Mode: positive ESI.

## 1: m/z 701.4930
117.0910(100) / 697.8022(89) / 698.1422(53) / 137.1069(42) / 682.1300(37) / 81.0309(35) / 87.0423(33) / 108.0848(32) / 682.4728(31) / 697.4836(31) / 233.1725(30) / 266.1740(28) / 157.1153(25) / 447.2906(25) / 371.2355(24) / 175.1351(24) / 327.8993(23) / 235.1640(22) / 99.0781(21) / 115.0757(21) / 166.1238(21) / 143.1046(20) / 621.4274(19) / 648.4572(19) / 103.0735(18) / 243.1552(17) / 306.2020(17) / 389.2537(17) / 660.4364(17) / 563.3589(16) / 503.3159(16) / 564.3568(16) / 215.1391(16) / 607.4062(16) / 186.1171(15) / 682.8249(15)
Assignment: Small ions: 137.1069 C8H13N2+, 117.0910 C6H13O2+. No confident formula. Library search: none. It comes off at 9.5 min.

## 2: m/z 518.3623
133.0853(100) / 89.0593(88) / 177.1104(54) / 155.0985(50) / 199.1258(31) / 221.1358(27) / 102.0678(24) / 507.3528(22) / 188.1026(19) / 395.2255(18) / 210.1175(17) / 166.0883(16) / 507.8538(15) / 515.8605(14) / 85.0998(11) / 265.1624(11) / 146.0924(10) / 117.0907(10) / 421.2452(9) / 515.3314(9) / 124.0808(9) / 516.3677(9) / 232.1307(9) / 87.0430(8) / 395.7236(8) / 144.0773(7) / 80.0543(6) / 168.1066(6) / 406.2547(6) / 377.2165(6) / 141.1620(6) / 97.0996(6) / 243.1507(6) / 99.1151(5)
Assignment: Small ions: 133.0853 C6H13O3+, 117.0907 C6H13O2+, 89.0593 C4H9O2+, 87.0430 C4H7O2+. Commonly read as 133.0853 (polyethylene glycol unit), 89.0593 (polyethylene glycol unit), though other structures fit. No confident formula. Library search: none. It comes off at 7.5 min.

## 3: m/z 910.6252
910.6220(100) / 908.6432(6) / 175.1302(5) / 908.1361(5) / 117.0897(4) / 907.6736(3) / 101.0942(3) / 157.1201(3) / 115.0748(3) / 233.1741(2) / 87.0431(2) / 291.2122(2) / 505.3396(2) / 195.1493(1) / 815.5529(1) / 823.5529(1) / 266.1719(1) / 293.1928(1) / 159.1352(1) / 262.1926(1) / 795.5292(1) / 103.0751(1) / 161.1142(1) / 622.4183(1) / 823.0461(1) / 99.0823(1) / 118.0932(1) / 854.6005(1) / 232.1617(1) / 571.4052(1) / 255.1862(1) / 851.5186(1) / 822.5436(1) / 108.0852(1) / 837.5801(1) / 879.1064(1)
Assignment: Small ions: 115.0748 C6H11O2+, 103.0751 C5H11O2+, 87.0431 C4H7O2+. No confident formula. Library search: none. It comes off at 8.5 min.

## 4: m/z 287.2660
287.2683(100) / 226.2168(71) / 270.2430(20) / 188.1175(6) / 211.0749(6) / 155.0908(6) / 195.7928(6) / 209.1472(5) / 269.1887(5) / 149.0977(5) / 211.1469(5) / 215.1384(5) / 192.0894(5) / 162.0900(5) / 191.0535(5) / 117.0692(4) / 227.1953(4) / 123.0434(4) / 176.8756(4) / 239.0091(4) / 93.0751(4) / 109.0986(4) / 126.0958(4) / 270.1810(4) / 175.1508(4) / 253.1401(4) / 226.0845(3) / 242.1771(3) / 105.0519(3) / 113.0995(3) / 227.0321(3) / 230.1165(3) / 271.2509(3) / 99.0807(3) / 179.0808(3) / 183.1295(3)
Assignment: No confident formula. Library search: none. It comes off at 4.5 min.

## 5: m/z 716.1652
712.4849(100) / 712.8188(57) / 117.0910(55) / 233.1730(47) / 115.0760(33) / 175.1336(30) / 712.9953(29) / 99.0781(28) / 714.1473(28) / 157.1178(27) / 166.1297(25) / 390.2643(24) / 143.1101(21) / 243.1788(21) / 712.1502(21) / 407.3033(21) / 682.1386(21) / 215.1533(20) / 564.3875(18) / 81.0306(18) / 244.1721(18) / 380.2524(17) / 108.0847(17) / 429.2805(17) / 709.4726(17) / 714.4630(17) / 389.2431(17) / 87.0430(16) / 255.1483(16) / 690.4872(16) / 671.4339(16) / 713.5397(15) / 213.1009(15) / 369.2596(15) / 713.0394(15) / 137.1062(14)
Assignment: Small ions: 137.1062 C8H13N2+, 117.0910 C6H13O2+, 87.0430 C4H7O2+. No confident formula. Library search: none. It comes off at 9.5 min.

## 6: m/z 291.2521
151.0956(100) [C6H15O4+] / 89.0595(64) / 133.0860(30) / 152.1009(15) / 131.0897(13) / 165.0957(9) / 111.0804(8) [C7H11O+] / 134.1665(8) / 222.1439(8) / 151.0706(8) / 85.0980(7) / 174.1450(7) / 262.1465(7) / 105.0552(7) / 112.9913(6) / 152.8444(6) / 99.1167(6) [C7H15+] / 273.1698(6) / 275.2430(6) / 185.1207(5) / 255.1576(5)
Assignment: C16H35O4+; most likely C16H34O4 as [M+H]+. No structure assigned. This scan alone may not settle the call. Confidence 0.77. It comes off at 5.7 min.
Possible structures for C16H34O4 [M+H]+ (probability): 0.30 2-[2-(2-decoxyethoxy)ethoxy]ethanol, CCCCCCCCCCOCCOCCOCCO; 0.11 2-[2-[2-(8-methylnonoxy)ethoxy]ethoxy]ethanol, CC(C)CCCCCCCOCCOCCOCCO; 0.05 2-[2-[2-(7-methylnonoxy)ethoxy]ethoxy]ethanol, CCC(C)CCCCCCOCCOCCOCCO; 0.04 2-[2-[2-(3-methylnonoxy)ethoxy]ethoxy]ethanol, CCCCCCC(C)CCOCCOCCOCCO; 0.50 something else

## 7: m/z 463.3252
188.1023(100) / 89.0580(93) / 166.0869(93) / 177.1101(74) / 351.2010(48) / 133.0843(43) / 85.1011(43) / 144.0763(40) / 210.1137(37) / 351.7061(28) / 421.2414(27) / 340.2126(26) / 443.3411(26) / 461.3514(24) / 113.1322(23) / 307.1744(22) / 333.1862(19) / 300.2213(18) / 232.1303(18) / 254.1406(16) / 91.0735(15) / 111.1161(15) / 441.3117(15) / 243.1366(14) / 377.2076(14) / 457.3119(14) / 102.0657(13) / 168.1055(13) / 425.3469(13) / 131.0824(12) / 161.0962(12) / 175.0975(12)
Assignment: Small ions: 113.1322 C8H17+, 111.1161 C8H15+, 102.0657 C3H8N3O+, 85.1011 C6H13+. No confident formula. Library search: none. It comes off at 7.5 min.
